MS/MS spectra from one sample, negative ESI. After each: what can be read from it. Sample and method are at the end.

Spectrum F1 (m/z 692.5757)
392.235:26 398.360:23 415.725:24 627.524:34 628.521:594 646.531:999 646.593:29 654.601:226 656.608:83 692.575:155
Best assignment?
Likely the lipid Cer 40:0;O4 (C40H81NO5, [M+Cl]-). What was isolated is the M+2 isotope of that ion. Estimated probability 0.87. The spectrum may be mixed. RT = 9.2 min CE 35.

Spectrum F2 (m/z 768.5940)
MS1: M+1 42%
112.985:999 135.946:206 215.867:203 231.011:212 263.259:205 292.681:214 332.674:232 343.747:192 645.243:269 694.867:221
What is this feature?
Best ion formula, uncertain: C42H83NNaO9-. This ion alone may not settle the call. Much of the strong signal is not assigned to this ion. RT = 9.3 min CE 35.

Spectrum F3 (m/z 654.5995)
123.934:132 126.897:118 265.844:121 309.316:180[C21H41O-] 355.319:195[C22H43O3-] 398.364:149[C24H48NO3-] 460.985:129 654.602:999[C40H80NO5- precursor]
What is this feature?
Best ion formula, uncertain: C40H80NO5-. Estimated probability 0.57. The spectrum may be mixed. RT = 9.3 min CE 35.

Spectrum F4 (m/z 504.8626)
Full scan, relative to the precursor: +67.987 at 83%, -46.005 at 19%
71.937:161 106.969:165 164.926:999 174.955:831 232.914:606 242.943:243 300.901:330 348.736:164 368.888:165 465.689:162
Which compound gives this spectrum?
Reads as inorganic or metal-containing ion. Estimated probability 0.80. RT = 9.2 min CE 35.

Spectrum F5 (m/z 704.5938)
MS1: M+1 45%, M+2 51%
159.941:53 176.132:54 294.290:53 305.026:58 337.348:168[C23H45O-] 383.354:151[C24H47O3-] 431.997:54 553.329:53 668.622:999[C41H82NO5- (loss of HCl)] 704.598:855[C41H83ClNO5- precursor]
Best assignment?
[M+Cl]- of Cer 41:0;O4, C41H83NO5. A better scan would help confirm this. Estimated probability 0.91. RT = 9.2 min CE 35.

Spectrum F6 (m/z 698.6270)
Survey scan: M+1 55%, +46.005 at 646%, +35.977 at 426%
107.024:40 118.051:138[C4H8NO3-] 130.051:150[C5H8NO3-] 249.728:36 267.233:81[C17H31O2-] 312.080:31 374.292:332[C20H40NO5-] 522.899:33 561.380:36 698.633:999[C42H84NO6- precursor]
What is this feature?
Ion C42H84NO6-, likely [M-H]- of C42H85NO6; structure open. Estimated probability 0.73. RT = 9.4 min CE 35.

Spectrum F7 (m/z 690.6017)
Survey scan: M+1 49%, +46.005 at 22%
235.205:28 237.221:33 263.236:27 345.314:29 388.356:152[C26H46NO-] 390.372:153[C26H48NO-] 596.576:39 614.586:64[C41H76NO2- (loss of C2H4O3)] 644.596:999[C42H78NO3- (loss of CH2O2)] 654.601:104
Which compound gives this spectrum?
Best ion formula, uncertain: C43H80NO5-. Estimated probability 0.79. RT = 9.4 min CE 35.

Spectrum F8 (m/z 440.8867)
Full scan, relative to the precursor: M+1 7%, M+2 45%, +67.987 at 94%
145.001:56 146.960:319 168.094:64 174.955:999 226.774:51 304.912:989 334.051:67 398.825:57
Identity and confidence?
Reads as inorganic or metal-containing ion. A better scan would help confirm this. Estimated probability 0.78. RT = 9.2 min CE 35.

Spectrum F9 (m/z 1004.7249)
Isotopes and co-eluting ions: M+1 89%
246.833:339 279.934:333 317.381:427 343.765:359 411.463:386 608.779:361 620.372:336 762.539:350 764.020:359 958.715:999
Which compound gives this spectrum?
The ion is C54H102NO15-. A better scan would help confirm this. RT = 9.3 min CE 35.

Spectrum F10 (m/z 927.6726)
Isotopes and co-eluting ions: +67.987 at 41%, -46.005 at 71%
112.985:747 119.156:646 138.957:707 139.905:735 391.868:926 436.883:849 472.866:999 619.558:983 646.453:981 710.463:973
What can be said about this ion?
Best ion formula, uncertain: C49H97N2NaO10P-. This ion alone may not settle the call. RT = 9.2 min CE 35.

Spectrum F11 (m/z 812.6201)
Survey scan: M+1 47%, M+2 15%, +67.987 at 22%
112.985:999[C2F3O2-] 164.972:29 216.999:27 246.058:31 374.289:120 458.812:32 629.512:34 663.239:34 684.267:37 698.628:397
What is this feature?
Best ion formula, uncertain: C44H85F3NO8-. This ion alone may not settle the call. Estimated probability 0.75. RT = 9.4 min CE 35.

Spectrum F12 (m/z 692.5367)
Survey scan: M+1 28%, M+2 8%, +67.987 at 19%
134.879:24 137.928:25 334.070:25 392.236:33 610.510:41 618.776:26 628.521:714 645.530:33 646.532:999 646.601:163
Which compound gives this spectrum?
Reads as inorganic or metal-containing ion. Estimated probability 0.80. RT = 9.4 min CE 35.

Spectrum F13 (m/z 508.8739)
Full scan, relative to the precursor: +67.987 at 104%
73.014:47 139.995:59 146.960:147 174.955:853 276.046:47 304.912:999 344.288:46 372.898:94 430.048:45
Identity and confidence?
Reads as inorganic or metal-containing ion. Estimated probability 0.80. RT = 9.4 min CE 35.

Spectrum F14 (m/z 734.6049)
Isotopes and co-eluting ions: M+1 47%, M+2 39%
118.050:63[C4H8NO3-] 130.050:62[C5H8NO3-] 267.231:51[C17H31O2-] 374.289:299[C20H40NO5-] 698.627:999[C42H84NO6- (loss of HCl)] 734.604:160[C42H85ClNO6- precursor]
Best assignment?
Likely the lipid Cer 42:0;O5 (C42H85NO6, [M+Cl]-). Estimated probability 0.72. RT = 9.4 min CE 35.

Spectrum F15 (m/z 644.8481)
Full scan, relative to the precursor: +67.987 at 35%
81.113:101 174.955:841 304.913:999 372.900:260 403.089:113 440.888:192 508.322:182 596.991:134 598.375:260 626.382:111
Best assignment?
Reads as inorganic or metal-containing ion. Estimated probability 0.80. RT = 9.2 min CE 35.

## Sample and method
Organism or sample type: Homo sapiens
MS platform: Obitrap ID-X Tribrid
Clinical group: deceased body donor
Method: HILIC, negative ESI, metabolomics
Material: tibial bone
Decomposition stage: Skeletonised
Time: 834 days post-mortem
Dataset: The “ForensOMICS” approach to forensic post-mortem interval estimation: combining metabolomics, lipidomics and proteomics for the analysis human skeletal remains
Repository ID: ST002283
